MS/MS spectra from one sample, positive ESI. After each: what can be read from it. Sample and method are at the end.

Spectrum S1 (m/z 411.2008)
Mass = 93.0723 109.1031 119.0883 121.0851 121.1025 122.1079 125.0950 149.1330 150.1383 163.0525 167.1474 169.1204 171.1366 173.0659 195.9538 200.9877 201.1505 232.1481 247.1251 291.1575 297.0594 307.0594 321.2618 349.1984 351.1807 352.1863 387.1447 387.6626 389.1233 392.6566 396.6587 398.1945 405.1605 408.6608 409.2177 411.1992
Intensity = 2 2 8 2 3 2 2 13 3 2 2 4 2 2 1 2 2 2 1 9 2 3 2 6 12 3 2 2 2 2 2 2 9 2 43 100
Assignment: Tentative composition C19H32NaO8+. This scan alone may not settle the call. RT 5.2 min.

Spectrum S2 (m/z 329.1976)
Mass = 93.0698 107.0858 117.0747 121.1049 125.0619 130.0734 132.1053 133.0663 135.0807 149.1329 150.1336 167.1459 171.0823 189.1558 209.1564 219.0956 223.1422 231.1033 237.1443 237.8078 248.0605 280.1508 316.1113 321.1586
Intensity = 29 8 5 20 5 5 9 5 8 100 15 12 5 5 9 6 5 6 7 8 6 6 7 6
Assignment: C17H29O6+; most likely C17H28O6 as [M+H]+. No structure assigned. This scan alone may not settle the call. Estimated probability 0.71. RT 5.2 min.
Peak formulas, by exact mass: 149.1329 C11H17+ loss of C6H12O6; 135.0807 C9H11O+ loss of C8H18O5; 107.0858 C8H11+; 93.0698 C7H9+

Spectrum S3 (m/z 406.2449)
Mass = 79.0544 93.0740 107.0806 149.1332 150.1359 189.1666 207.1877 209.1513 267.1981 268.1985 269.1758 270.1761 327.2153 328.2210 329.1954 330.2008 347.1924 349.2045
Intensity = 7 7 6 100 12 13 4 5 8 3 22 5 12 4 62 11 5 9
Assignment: Tentative composition C19H36NO8+. This scan alone may not settle the call. Estimated probability 0.89. RT 5.2 min.
Peak formulas, by exact mass: 329.1954 C17H29O6+ loss of C2H7NO2; 327.2153 C18H31O5+ loss of CH5NO3; 269.1758 C15H25O4+ loss of C4H11NO4; 149.1332 C11H17+; 79.0544 C6H7+

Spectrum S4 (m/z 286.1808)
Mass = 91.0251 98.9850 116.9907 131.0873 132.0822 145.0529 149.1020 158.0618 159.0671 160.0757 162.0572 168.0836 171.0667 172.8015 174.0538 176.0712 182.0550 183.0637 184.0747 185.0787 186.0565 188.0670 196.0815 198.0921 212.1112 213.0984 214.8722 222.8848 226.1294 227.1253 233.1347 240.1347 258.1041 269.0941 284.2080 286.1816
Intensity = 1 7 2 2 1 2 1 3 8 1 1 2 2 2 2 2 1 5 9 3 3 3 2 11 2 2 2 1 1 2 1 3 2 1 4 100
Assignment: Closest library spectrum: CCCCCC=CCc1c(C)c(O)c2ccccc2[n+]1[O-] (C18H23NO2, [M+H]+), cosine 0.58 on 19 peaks; too weak to name it. Ranked ion formulas (unconfirmed): C18H24NO2+, score 0.49. RT 5.2 min.

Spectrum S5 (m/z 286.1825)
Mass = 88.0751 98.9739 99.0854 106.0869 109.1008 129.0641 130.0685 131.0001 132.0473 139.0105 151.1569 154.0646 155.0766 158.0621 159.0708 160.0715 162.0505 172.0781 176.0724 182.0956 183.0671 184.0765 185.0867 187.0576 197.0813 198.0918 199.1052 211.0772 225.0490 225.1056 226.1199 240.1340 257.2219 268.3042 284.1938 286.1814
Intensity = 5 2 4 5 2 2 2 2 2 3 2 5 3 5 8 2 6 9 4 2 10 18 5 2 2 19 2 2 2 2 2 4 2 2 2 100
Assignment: Small ions: 109.1008 C8H13+, 106.0869 C4H12NO2+, 88.0751 C4H10NO+. RT 5.2 min.

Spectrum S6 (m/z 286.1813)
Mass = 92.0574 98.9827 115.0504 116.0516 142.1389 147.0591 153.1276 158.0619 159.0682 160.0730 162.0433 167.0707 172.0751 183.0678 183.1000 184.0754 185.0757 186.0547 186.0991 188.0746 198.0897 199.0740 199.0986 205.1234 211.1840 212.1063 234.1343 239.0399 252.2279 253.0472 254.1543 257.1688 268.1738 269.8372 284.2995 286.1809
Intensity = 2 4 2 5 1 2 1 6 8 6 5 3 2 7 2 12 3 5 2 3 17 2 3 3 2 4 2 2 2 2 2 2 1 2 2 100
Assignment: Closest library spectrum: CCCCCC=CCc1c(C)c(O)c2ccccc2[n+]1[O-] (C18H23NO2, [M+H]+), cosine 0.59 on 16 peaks; too weak to name it. Ranked ion formulas (unconfirmed): C18H24NO2+, score 0.82. The first would be C18H23NO2 as [M+H]+. If C18H24NO2+: fragment formulas: 254.1543 C17H20NO+, 212.1063 C14H14NO+, 199.0740 C13H11O2+, 198.0897 C13H12NO+, 186.0547 C11H8NO2+, 184.0754 C12H10NO+, 172.0751 C11H10NO+, 153.1276 C10H17O+. RT 5.2 min.

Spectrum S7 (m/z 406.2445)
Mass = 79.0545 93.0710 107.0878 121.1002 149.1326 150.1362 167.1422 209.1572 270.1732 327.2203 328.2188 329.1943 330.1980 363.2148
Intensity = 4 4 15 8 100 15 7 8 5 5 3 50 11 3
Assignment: Tentative composition C19H36NO8+. This scan alone may not settle the call. Estimated probability 0.89. RT 5.2 min.
Peak formulas, by exact mass: 329.1943 C17H29O6+ loss of C2H7NO2; 167.1422 C11H19O+; 149.1326 C11H17+; 121.1002 C9H13+

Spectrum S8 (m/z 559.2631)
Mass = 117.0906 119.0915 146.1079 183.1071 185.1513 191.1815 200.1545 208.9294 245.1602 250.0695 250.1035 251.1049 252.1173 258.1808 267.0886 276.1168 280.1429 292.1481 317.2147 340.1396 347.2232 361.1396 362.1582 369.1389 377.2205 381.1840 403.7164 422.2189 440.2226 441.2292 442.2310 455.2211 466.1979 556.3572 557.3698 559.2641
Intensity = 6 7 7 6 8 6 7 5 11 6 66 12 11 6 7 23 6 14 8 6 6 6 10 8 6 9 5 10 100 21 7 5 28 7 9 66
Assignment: Not annotated. RT 5.3 min.

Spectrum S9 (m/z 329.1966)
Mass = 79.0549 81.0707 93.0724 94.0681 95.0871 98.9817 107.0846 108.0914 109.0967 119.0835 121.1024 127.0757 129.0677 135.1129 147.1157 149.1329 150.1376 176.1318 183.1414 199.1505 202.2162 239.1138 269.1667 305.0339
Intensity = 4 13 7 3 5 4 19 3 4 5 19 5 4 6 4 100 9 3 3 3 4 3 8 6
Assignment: C17H29O6+; most likely C17H28O6 as [M+H]+. No structure assigned. This scan alone may not settle the call. Estimated probability 0.88. RT 5.2 min.
Peak formulas, by exact mass: 149.1329 C11H17+ loss of C6H12O6; 147.1157 C11H15+ loss of C6H14O6; 127.0757 C7H11O2+; 107.0846 C8H11+; 81.0707 C6H9+; 79.0549 C6H7+

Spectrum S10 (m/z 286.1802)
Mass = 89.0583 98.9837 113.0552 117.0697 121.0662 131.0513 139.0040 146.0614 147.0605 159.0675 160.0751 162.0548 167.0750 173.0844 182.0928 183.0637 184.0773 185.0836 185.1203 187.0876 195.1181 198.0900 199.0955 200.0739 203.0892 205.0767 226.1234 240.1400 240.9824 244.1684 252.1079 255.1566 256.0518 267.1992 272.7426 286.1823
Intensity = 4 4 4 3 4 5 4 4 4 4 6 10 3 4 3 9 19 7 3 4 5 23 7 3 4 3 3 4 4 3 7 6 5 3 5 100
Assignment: Neutral losses: C2H2O to 244.1684. Small ions: 117.0697 C9H9+. RT 5.1 min.

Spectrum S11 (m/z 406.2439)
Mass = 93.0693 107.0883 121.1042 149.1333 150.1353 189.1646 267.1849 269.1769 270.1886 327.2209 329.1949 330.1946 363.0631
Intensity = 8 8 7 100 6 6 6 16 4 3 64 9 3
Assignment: Tentative composition C19H36NO8+. This scan alone may not settle the call. RT 5.3 min.

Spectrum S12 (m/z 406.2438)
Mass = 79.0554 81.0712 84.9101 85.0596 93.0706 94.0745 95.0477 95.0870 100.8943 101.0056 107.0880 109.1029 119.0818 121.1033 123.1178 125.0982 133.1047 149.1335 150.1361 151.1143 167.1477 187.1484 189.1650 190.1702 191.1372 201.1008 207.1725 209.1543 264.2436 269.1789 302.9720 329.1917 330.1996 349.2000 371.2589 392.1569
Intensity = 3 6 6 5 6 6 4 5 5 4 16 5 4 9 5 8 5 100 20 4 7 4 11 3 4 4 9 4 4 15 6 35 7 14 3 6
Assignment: Tentative composition C19H36NO8+. This scan alone may not settle the call. RT 5.2 min.

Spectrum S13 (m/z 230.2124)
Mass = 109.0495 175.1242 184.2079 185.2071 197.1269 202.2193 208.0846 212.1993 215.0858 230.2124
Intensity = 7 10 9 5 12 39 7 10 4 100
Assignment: The ion is C13H28NO2+. This scan alone may not settle the call. RT 5.2 min.

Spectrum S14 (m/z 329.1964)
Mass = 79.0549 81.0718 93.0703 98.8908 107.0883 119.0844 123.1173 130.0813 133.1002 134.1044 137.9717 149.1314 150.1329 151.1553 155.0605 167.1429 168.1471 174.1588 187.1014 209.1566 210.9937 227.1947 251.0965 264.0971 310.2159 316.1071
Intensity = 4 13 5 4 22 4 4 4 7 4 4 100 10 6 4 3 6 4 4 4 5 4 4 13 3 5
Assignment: C17H29O6+; most likely C17H28O6 as [M+H]+. No structure assigned. This scan alone may not settle the call. Estimated probability 0.73. RT 5.2 min.
Peak formulas, by exact mass: 149.1314 C11H17+ loss of C6H12O6; 123.1173 C9H15+; 93.0703 C7H9+

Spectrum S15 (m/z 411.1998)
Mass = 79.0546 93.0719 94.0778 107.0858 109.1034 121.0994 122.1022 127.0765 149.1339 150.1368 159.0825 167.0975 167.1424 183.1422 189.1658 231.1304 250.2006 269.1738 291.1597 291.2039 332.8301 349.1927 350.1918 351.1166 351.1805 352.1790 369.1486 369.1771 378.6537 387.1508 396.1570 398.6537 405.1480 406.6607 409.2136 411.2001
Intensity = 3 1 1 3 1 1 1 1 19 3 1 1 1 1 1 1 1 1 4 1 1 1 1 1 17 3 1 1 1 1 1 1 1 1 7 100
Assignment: Tentative composition C19H32NaO8+. This scan alone may not settle the call. RT 5.2 min.

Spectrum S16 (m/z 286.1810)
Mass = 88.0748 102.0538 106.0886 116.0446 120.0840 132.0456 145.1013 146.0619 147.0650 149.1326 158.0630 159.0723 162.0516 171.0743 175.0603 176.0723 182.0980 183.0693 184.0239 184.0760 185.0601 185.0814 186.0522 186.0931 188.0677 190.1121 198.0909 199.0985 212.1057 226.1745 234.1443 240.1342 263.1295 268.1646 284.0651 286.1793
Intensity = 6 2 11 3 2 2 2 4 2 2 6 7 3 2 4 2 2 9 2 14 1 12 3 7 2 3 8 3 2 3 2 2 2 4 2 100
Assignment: Small ions: 149.1326 C11H17+, 145.1013 C11H13+, 102.0538 C4H8NO2+, 88.0748 C4H10NO+. RT 5.2 min.

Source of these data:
Source: Homo sapiens
Instrument: maXis
Study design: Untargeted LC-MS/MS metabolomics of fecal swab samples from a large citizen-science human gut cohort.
Clinical group: unhealthy (not otherwise specified)
Extract: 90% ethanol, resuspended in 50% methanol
Material: feces
Study: AmericanGut3K dataset
